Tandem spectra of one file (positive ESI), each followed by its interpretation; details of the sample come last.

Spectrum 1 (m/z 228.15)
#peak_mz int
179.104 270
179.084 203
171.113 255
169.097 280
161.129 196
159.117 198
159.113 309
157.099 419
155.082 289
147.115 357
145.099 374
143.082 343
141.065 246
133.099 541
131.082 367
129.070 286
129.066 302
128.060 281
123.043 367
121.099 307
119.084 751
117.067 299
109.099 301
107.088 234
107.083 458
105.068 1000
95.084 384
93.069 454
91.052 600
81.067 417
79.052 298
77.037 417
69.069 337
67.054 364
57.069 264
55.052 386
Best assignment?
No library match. Formula: undetermined. Low-mass fragments fit 159.117 C12H15+, 129.070 C10H9+. RT 1768 s.

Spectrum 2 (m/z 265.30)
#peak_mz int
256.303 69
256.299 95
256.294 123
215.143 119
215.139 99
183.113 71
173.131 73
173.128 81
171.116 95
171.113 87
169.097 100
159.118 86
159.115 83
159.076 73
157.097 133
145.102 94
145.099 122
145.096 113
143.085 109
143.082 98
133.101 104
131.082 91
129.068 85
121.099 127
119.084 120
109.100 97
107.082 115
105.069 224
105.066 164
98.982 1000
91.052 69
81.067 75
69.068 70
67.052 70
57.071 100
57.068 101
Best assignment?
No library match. Formula: undetermined. RT 1768 s.

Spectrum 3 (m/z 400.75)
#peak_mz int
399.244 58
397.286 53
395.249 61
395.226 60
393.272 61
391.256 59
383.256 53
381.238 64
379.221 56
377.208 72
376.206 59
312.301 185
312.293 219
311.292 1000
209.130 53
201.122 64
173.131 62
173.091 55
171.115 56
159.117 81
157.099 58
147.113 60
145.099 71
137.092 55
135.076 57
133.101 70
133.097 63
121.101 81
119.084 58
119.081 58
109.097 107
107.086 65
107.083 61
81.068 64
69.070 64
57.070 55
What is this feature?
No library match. Formula: undetermined. Low-mass fragments fit 159.117 C12H15+, 147.113 C6H15N2O2+, 69.070 C5H9+, 57.070 C4H9+. RT 1769 s.

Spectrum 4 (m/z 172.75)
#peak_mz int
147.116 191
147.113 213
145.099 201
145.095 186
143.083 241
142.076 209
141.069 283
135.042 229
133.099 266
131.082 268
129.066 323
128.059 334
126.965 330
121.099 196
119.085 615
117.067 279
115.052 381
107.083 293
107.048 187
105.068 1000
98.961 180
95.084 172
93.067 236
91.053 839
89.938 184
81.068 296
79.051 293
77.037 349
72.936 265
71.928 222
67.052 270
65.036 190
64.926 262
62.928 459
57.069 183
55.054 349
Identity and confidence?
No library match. Formula: undetermined. RT 1769 s.

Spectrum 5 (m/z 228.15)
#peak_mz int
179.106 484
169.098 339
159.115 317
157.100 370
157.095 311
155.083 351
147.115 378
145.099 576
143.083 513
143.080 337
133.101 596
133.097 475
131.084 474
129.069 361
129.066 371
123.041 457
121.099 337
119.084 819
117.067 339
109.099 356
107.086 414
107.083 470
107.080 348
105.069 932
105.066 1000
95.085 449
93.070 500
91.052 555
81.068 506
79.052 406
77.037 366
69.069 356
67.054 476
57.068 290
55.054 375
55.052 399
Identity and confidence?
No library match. Formula: undetermined. Low-mass fragments fit 95.085 C7H11+, 93.070 C7H9+, 55.054 C4H7+. RT 1769 s.

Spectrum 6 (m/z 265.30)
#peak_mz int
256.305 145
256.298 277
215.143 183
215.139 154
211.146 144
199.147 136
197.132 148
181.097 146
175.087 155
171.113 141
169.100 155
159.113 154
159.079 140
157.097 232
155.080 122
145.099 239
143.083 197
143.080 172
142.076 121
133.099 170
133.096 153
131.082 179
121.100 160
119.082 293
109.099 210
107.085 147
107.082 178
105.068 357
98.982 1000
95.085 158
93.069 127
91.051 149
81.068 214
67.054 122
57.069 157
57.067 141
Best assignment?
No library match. Formula: undetermined. RT 1769 s.

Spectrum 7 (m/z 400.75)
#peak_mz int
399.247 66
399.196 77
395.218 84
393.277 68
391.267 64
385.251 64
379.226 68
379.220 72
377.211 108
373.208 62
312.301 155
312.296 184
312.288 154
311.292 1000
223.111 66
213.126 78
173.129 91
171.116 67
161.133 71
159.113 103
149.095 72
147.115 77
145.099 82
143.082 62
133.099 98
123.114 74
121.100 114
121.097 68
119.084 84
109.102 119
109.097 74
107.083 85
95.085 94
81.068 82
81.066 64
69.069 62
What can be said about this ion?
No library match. Formula: undetermined. Low-mass fragments fit 161.133 C12H17+, 159.113 C7H15N2O2+, 121.097 C4H13N2O2+, 95.085 C7H11+. RT 1769 s.

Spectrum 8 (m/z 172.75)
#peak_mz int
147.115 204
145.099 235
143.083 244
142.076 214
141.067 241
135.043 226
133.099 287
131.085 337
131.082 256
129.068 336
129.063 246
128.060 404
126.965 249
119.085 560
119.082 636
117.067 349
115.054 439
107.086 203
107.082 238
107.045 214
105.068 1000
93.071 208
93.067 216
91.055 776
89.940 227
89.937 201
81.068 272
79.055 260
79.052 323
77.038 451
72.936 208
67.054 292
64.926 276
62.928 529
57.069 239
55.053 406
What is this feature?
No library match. Formula: undetermined. RT 1770 s.

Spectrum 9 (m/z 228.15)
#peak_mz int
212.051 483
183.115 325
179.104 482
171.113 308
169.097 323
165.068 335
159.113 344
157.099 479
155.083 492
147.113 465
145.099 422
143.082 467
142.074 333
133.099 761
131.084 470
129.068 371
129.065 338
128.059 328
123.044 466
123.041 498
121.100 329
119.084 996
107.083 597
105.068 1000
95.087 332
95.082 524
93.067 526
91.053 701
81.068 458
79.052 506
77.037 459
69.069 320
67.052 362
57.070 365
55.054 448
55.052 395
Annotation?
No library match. Formula: undetermined. Low-mass fragments fit 57.070 C4H9+, 55.054 C4H7+. RT 1770 s.

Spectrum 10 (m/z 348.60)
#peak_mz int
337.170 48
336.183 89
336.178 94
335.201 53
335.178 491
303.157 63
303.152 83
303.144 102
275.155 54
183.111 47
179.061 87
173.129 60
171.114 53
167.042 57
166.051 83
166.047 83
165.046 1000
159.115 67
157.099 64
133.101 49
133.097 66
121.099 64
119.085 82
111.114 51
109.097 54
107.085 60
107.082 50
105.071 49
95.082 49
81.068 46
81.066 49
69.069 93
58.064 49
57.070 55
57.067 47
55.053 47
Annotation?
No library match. Formula: undetermined. Low-mass fragments fit 57.070 C4H9+. RT 1770 s.

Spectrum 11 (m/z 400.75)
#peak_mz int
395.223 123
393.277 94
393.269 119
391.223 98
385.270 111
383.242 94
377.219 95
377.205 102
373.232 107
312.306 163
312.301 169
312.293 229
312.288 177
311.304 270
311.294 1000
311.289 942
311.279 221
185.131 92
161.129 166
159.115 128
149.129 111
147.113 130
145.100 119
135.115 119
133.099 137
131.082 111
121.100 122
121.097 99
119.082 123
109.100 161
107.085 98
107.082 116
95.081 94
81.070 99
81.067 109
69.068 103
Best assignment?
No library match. Formula: undetermined. Low-mass fragments fit 147.113 C6H15N2O2+, 121.097 C4H13N2O2+, 119.082 C4H11N2O2+, 107.082 C3H11N2O2+, 81.070 C6H9+. RT 1770 s.

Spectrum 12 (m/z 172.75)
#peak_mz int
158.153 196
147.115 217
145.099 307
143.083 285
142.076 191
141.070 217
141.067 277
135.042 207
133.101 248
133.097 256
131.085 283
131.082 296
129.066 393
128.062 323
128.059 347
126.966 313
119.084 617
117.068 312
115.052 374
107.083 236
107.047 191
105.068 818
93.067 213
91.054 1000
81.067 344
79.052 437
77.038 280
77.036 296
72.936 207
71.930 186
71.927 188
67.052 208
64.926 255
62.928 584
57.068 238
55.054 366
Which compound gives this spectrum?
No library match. Formula: undetermined. RT 1770 s.

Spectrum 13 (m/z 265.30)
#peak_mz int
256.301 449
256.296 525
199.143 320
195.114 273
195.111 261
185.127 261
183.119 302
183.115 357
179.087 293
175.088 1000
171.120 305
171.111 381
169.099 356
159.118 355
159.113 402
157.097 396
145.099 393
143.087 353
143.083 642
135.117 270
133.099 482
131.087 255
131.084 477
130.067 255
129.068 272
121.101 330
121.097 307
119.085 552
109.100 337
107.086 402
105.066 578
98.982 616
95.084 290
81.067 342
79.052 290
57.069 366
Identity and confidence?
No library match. Formula: undetermined. RT 1771 s.

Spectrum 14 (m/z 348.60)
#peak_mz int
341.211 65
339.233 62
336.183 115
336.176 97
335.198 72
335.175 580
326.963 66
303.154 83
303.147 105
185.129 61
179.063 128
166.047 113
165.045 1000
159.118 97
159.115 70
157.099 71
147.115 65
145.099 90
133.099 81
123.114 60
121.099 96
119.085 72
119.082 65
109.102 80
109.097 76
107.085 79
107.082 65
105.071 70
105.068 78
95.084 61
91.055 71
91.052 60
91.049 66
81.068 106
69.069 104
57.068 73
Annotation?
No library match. Formula: undetermined. Low-mass fragments fit 119.082 C4H11N2O2+, 107.082 C3H11N2O2+. RT 1771 s.

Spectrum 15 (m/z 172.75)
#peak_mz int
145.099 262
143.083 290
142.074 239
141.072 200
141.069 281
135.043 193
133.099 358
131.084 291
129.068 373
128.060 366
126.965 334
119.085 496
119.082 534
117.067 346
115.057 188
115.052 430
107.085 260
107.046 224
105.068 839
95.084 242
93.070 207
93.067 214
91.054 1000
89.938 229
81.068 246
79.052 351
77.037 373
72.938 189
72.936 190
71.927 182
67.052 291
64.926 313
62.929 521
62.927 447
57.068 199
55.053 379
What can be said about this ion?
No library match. Formula: undetermined. RT 1771 s.

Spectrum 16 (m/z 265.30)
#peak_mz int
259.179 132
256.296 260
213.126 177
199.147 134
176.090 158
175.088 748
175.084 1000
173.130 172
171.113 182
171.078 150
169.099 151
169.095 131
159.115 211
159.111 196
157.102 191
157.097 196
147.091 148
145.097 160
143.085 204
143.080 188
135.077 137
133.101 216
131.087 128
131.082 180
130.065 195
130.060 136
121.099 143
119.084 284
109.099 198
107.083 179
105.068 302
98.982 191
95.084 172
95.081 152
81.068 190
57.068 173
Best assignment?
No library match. Formula: undetermined. RT 1771 s.

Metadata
Source given for the study: Water
Sample: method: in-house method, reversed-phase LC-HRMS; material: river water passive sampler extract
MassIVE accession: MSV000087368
